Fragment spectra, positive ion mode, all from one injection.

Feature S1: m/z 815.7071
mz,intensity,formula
123.1181,7,C9H15+
146.9775,5,
151.1267,7,
172.0590,8,
184.0736,100,C5H15NO4P+
185.0766,5,
283.2608,6,C18H35O2+
673.7242,8,
804.5629,6,
811.5914,9,
811.6505,7,
812.4999,7,
812.5959,20,
813.6626,23,
Ion C47H96N2O6P+, likely [M+H]+ of C47H95N2O6P; structure open. Elutes at 2735 s.

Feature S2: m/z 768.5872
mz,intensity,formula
145.9995,7,C4H5NO3P+
146.9850,13,C4H4O4P+
164.0154,7,
184.0747,100,
185.0819,12,C9H13O4+
341.3028,13,C21H41O3+
342.2973,7,C20H40NO3+
526.3326,9,C28H49NO6P+
624.4775,7,
627.5341,37,
628.5156,9,
631.4820,9,
766.5430,7,
768.5839,59,C44H83NO7P+ precursor
Tentative composition C44H83NO7P+. Elutes at 2745 s.

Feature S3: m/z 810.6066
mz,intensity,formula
44.9860,5,
146.9813,10,
184.0744,100,
185.0761,6,
487.2785,5,C25H44O7P+
526.3059,6,
546.3653,4,
625.5120,6,
625.5568,5,C42H73O3+
626.5018,5,
648.4767,4,
804.5394,5,
808.5856,10,
810.6017,30,C46H85NO8P+ precursor
Ion C46H85NO8P+, likely [M+H]+ of C46H84NO8P; structure open. Class: Glycerophospholipids. Elutes at 2761 s.

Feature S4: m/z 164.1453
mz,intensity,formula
106.9027,4,
120.0805,12,C8H10N+ (loss of C3H8)
121.0912,10,
126.1682,4,
134.0965,73,C9H12N+ (loss of C2H6)
135.1047,65,
136.1081,9,
137.1079,7,
146.0954,5,
147.1109,4,
148.1136,19,C10H14N+ (loss of CH4)
149.1191,52,
150.1192,5,
164.1439,100,C11H18N+ precursor
Ion C11H18N+, likely [M+H]+ of C11H17N; structure open. Elutes at 2798 s.

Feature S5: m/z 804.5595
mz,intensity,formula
146.9808,78,
184.0754,87,
185.0848,12,
313.2753,14,C19H37O3+
487.2839,15,C25H44O7P+
599.5088,30,C39H67O4+
600.5100,17,
621.4869,100,
622.4853,46,
625.5197,21,
745.4844,22,C43H70O8P+ (loss of C3H9N)
746.4972,13,
749.5575,11,C44H78O7P+ (loss of C2HNO)
804.5476,96,
Tentative composition C46H79NO8P+. Class: Glycerophospholipids. Elutes at 2761 s.

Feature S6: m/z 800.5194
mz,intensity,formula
146.9849,32,C4H4O4P+
164.0114,25,
183.8108,20,
184.0744,100,
281.1992,20,
313.2818,30,
526.3148,21,
599.5207,16,
621.4845,100,
622.4871,49,
745.4836,85,
746.4890,49,
797.5849,27,
798.5915,25,
Tentative composition C44H76NNaO8P+. Elutes at 2786 s.

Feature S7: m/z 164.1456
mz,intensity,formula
120.0822,12,C8H10N+ (loss of C3H8)
120.1048,3,
121.0868,12,
122.0958,3,C8H12N+ (loss of C3H6)
134.0982,50,C9H12N+ (loss of C2H6)
135.1038,37,
136.1075,16,
146.1036,3,
148.1130,12,C10H14N+ (loss of CH4)
149.1224,53,
150.1224,4,
164.1447,100,C11H18N+ precursor
Ion C11H18N+, likely [M+H]+ of C11H17N; structure open. Elutes at 2736 s.

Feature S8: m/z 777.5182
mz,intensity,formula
107.0863,4,
146.9840,7,C4H4O4P+
184.0746,100,
185.0720,5,
206.1431,4,
265.2533,6,C18H33O+
597.5022,3,
599.5275,8,
721.4813,3,
723.5189,3,
773.5217,4,
774.5416,3,
775.4734,3,
776.0127,3,
Tentative composition C43H74N2O8P+. Elutes at 2743 s.

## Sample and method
Sample origin: Homo sapiens
Instrument: maXis
Study design: Metabolomics of human cystic fibrosis lung tissue samples analysed by mass spectrometry.
Clinical group: cystic fibrosis
Method: maXis instrument
Material: lung tissue
Data set: CysticFibrosis LungTissue
